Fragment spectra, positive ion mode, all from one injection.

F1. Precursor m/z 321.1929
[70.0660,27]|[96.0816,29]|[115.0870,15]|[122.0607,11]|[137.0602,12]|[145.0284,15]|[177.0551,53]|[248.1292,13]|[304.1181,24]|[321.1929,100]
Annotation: Best ion formula, uncertain: C16H25N4O3+. This ion alone may not settle the call. Confidence 0.76. Eluted at 7.7 min.
Fragment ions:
70.0660: C4H8N+
96.0816: C6H10N+
115.0870: C5H11N2O+
122.0607: C7H8NO+
137.0602: C8H9O2+
145.0284: C9H5O2+
177.0551: C10H9O3+
248.1292: C14H18NO3+ loss of C2H7N3
321.1929: C16H25N4O3+ (precursor)

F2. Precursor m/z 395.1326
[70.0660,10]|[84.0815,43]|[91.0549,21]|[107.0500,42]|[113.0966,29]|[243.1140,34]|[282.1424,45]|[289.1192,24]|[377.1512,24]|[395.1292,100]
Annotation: Small ions: 113.0966 C7H13O+, 107.0500 C7H7O+, 91.0549 C7H7+, 84.0815 C5H10N+, 70.0660 C4H8N+. Possible markers: 91.0549 (benzyl or tropylium), 84.0815 (lysine or pipecolate immonium), 70.0660 (proline immonium). Eluted at 7.7 min.

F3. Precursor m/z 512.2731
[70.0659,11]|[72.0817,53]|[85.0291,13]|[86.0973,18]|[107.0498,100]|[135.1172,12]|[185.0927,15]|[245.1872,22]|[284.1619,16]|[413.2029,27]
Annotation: Small ions: 135.1172 C10H15+, 107.0498 C7H7O+, 86.0973 C5H12N+, 85.0291 C4H5O2+, 70.0659 C4H8N+. Possible markers: 86.0973 (leucine or isoleucine immonium). Eluted at 7.7 min.

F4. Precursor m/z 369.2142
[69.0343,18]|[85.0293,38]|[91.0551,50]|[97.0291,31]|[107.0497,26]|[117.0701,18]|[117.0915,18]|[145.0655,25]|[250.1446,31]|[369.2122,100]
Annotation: Small ions: 117.0915 C6H13O2+, 117.0701 C9H9+, 107.0497 C7H7O+, 97.0291 C5H5O2+, 91.0551 C7H7+, 85.0293 C4H5O2+, 69.0343 C4H5O+. Possible markers: 91.0551 (benzyl or tropylium). Candidate ion formulas, none certain: C17H29N4O5+ (score 0.39, explains 90%). Eluted at 7.7 min.

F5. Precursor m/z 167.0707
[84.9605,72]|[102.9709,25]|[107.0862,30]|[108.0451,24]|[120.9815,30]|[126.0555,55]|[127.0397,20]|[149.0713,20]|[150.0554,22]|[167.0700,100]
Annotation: Best ion formula, uncertain: C9H11O3+. Some main peaks are unassigned, so the spectrum may be mixed. Eluted at 7.7 min.

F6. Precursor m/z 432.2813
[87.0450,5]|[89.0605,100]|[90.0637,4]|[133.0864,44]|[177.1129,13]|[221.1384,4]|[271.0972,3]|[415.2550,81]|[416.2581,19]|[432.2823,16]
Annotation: Likely Nonaethylene glycol, OCCOCCOCCOCCOCCOCCOCCOCCOCCO (C18H38O10, [M+NH4]+). Class: Organooxygen compounds. Confidence 0.86. Eluted at 7.7 min.
Fragment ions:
87.0450: C4H7O2+
89.0605: C4H9O2+ from *CCOCCO
133.0864: C6H13O3+ from *CCOCCOCCO
177.1129: C8H17O4+ from *CCOCCOCCOCCO
415.2550: C18H39O10+ loss of NH3
432.2823: C18H42NO10+ (precursor)
Candidates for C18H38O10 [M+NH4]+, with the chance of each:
0.86 Nonaethylene glycol, OCCOCCOCCOCCOCCOCCOCCOCCOCCO
0.14 none of these

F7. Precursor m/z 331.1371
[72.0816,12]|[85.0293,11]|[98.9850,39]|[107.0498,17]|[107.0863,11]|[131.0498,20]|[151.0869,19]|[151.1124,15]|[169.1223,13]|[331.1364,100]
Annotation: C13H24NaO8+; most likely C13H24O8 as [M+Na]+. No structure assigned. A better scan would help confirm this. Confidence 0.92. Eluted at 7.7 min.
Fragment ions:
85.0293: C4H5O2+
107.0498: C7H7O+
107.0863: C8H11+
131.0498: C9H7O+
151.1124: C10H15O+
169.1223: C10H17O2+
331.1364: C13H24NaO8+ (precursor)

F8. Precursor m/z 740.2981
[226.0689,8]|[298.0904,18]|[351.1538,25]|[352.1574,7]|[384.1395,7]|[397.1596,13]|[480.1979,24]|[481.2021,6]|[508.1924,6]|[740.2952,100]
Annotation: Not annotated. Eluted at 7.7 min.

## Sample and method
Organism: Cyrtopodium glutiniferum
MS platform: Q Exactive Plus
Preparation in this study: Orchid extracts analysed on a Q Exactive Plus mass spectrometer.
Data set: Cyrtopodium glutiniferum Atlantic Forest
